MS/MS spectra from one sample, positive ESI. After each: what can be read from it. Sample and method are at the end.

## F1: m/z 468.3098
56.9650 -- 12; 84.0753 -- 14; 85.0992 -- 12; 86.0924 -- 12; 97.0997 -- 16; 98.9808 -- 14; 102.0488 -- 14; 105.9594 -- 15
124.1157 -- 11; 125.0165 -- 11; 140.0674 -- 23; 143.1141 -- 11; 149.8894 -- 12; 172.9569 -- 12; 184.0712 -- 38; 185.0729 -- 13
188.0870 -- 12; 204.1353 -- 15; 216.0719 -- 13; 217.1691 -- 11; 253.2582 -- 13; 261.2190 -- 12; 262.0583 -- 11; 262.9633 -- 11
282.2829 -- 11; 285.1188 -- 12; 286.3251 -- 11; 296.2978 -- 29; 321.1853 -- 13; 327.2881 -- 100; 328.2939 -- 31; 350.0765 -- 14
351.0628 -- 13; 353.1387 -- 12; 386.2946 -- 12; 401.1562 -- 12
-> Ion formula probably C22H47NO7P+. It comes off at 420 s.

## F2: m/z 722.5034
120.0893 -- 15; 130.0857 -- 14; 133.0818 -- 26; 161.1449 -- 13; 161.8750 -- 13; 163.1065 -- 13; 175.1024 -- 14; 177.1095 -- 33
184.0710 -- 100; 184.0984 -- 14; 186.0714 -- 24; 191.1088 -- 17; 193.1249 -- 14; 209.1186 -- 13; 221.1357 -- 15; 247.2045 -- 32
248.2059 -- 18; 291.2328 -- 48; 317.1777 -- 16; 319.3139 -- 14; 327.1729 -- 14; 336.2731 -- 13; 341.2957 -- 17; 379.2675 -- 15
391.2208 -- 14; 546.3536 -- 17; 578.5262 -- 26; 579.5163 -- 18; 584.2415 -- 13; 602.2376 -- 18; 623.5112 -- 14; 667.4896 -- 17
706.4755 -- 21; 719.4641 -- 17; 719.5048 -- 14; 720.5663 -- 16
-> By mass alone: 163.1065 C6H15N2O3+. It comes off at 437 s.

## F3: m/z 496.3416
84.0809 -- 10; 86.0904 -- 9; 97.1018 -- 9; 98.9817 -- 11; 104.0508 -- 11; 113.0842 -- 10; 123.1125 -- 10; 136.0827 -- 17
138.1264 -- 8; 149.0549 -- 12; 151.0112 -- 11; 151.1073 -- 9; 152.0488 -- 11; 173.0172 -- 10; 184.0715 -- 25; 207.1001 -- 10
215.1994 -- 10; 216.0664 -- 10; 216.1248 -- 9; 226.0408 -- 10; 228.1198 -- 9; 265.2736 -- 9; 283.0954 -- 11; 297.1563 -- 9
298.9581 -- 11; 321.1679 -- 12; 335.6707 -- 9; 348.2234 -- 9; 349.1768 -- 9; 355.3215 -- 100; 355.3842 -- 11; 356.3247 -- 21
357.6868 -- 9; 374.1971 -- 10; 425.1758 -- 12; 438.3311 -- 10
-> Ion formula probably C24H51NO7P+. A better scan would help confirm this. Confidence 0.79. It comes off at 463 s.
Fragment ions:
  84.0809 = C5H10N+
  97.1018 = C7H13+
  138.1264 = C9H16N+
  152.0488 = C11H6N+
  207.1001 = C12H15O3+
  215.1994 = C13H27O2+
  283.0954 = C10H20O7P+
  355.3215 = C22H43O3+
  438.3311 = C22H49NO5P+ (C2H2O2 lost)

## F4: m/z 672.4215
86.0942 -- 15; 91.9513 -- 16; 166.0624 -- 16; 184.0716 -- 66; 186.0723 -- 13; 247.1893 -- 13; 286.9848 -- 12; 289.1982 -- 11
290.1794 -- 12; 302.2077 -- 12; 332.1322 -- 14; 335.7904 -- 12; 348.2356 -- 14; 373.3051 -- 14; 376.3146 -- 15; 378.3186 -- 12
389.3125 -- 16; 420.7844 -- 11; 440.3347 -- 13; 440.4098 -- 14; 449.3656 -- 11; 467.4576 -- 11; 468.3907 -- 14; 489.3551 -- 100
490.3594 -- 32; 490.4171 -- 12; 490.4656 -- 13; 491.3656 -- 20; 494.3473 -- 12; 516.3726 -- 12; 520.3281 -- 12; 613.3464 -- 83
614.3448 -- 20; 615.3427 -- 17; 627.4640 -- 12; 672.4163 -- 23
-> Probably PC 25:1;O, C33H64NO9P, as [M+Na]+. Confidence 0.75. It comes off at 470 s.
Fragment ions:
  186.0723 = C6H13NNaO4+
  247.1893 = C13H27O4+
  289.1982 = C15H29O5+
  302.2077 = C17H29NNaO2+
  348.2356 = C17H34NO6+
  373.3051 = C23H42NaO2+
  378.3186 = C20H44NO5+
  440.4098 = C27H54NO3+
  613.3464 = C30H55NaO9P+ (C3H9N lost)
  614.3448 = C29H54NNaO9P+ (C4H10 lost)
  672.4163 = C33H64NNaO9P+ (precursor)

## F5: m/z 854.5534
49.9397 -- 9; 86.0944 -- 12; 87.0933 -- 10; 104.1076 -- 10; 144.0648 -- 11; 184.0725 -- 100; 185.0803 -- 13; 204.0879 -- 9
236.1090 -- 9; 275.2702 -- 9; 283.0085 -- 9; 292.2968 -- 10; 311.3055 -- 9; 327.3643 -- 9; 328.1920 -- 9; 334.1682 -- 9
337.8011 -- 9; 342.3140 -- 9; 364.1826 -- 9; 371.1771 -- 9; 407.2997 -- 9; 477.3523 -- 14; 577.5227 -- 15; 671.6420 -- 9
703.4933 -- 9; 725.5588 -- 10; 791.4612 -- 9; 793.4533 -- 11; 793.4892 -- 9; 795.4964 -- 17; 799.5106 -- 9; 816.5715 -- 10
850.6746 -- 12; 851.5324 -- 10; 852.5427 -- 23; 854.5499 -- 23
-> Likely formula C46H80NO11P ([M+H]+, ion C46H81NO11P+). Confidence 0.75. It comes off at 494 s.
Fragment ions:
  104.1076 = C5H14NO+
  144.0648 = C6H10NO3+
  185.0803 = C9H13O4+
  275.2702 = C20H35+
  292.2968 = C20H38N+
  328.1920 = C20H26NO3+
  342.3140 = C24H40N+
  407.2997 = C21H43O7+
  477.3523 = C29H49O5+
  799.5106 = C43H76O11P+ (C3H5N lost)
  854.5499 = C46H81NO11P+ (precursor)
Ranked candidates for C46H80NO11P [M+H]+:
  PC(18:4(6Z,9Z,12Z,15Z)/PGF1alpha), CCC=CCC=CCC=CCC=CCCCCC(=O)OCC(COP(=O)([O-])OCC[N+](C)(C)C)OC(=O)CCCCCCC1C(O)CC(O)C1C=CC(O)CCCCC: 5%
  other: 95%

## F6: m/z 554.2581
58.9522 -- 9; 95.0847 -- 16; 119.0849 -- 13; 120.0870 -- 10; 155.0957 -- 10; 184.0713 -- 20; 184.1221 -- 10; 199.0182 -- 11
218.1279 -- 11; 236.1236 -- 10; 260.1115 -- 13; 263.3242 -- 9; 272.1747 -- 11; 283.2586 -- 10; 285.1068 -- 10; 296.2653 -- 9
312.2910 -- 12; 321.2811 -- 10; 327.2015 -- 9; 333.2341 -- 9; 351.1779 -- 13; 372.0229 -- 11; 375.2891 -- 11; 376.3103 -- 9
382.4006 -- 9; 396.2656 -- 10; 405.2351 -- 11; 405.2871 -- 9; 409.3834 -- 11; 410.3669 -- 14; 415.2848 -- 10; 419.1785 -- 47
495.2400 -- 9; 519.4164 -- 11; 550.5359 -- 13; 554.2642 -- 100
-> Neutral losses: C8H13NO5 to 351.1779. By mass alone: 119.0849 C9H11+. Tentative formulas, best first: C27H40NO11+ (68% of fragment height). It comes off at 516 s.

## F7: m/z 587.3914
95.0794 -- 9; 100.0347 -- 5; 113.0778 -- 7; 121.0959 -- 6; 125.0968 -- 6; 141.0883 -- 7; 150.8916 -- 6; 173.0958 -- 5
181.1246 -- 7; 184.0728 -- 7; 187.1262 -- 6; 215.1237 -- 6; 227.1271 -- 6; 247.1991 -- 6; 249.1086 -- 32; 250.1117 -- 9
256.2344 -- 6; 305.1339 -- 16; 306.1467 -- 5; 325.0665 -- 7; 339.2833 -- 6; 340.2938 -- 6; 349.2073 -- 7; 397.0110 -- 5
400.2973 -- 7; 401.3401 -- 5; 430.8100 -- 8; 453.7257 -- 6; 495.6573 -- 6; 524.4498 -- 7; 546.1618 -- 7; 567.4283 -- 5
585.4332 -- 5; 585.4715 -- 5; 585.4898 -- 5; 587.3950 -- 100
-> Ion formula probably C33H56NaO7+. It comes off at 574 s.

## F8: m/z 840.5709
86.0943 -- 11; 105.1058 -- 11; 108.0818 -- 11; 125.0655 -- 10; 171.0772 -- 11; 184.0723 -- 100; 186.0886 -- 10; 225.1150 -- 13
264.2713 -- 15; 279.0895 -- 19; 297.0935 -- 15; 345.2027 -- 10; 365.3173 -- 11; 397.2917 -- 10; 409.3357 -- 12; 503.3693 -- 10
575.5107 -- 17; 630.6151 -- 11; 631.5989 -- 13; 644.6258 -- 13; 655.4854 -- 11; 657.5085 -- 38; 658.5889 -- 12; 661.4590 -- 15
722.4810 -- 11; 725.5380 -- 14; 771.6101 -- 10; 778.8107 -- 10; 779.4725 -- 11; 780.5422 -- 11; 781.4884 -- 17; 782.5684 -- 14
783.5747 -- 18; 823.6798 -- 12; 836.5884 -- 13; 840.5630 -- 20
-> Ion formula probably C46H83NO10P+. Confidence 0.65. It comes off at 597 s.
Fragment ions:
  108.0818 = C7H10N+
  171.0772 = C5H16O4P+
  186.0886 = C5H17NO4P+
  297.0935 = C14H17O7+
  397.2917 = C23H41O5+
  503.3693 = C31H51O5+
  630.6151 = C42H80NO2+
  631.5989 = C42H79O3+
  661.4590 = C39H66O6P+
  725.5380 = C45H73O7+
  840.5630 = C46H83NO10P+ (precursor)

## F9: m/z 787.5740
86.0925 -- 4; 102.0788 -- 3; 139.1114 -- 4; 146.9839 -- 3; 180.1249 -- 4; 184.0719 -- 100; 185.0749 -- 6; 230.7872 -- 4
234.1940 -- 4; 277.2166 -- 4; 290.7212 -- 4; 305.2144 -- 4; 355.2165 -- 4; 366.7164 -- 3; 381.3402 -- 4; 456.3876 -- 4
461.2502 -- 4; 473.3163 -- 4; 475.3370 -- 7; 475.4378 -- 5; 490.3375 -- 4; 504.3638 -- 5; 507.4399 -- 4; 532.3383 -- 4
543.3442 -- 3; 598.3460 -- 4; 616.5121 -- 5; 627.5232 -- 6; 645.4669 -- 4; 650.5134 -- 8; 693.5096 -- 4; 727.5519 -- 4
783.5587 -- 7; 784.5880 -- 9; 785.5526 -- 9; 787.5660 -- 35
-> Ion formula probably C46H80N2O6P+. Confidence 0.69. It comes off at 672 s.
Fragment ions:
  645.4669 = C39H66O5P+
  787.5660 = C46H80N2O6P+ (precursor)

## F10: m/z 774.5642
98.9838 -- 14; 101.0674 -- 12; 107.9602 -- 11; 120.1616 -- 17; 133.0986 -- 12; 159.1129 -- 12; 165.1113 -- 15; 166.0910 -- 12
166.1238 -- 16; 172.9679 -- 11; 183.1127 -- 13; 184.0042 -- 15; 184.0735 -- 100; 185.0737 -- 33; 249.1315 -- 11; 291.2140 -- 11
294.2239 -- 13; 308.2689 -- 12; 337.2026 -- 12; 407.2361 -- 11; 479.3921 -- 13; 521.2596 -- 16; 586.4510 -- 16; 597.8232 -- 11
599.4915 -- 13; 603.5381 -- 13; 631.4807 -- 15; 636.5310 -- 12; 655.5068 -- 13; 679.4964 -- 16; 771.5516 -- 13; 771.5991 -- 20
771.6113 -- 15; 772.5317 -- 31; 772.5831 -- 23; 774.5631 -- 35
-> Ion formula probably C42H81NO9P+. It comes off at 691 s.

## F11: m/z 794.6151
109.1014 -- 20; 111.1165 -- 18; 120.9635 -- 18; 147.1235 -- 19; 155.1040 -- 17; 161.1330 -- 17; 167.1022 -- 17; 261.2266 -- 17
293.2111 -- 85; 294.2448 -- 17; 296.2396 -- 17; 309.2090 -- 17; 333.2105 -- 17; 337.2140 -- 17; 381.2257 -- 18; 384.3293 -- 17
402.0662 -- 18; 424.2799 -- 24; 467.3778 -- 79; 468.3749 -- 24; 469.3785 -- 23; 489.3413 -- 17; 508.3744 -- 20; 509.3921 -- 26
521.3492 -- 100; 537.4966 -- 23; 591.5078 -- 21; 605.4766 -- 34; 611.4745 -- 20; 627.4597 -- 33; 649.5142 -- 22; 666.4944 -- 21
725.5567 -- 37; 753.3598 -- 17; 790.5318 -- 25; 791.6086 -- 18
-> By mass alone: 161.1330 C12H17+, 147.1235 C5H15N4O+, 111.1165 C8H15+, 109.1014 C8H13+. It comes off at 699 s.

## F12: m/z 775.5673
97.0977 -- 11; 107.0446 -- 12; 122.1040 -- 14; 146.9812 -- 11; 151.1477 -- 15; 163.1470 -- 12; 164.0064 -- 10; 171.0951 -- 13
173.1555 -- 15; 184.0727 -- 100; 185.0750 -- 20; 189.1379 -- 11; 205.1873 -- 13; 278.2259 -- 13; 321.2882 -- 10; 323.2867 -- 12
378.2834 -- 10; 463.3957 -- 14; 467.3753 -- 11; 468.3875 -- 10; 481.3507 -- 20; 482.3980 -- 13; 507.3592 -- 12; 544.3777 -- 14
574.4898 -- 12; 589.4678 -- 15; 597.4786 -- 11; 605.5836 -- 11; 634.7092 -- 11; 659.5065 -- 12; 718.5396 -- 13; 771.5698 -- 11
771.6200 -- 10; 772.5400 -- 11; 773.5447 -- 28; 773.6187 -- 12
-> A weak lead: PC 34:2;O, C42H80NO9P, [M+H]+. The selected precursor is its M+1 isotope peak. Confidence 0.58. It comes off at 712 s.

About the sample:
Organism listed for the study: Homo sapiens
Acquired on: maXis
Preparation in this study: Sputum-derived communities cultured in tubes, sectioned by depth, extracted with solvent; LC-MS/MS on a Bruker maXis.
Treatment: tobramycin
Material: sputum culture section
Project: 3D WinCF Tubes
Repository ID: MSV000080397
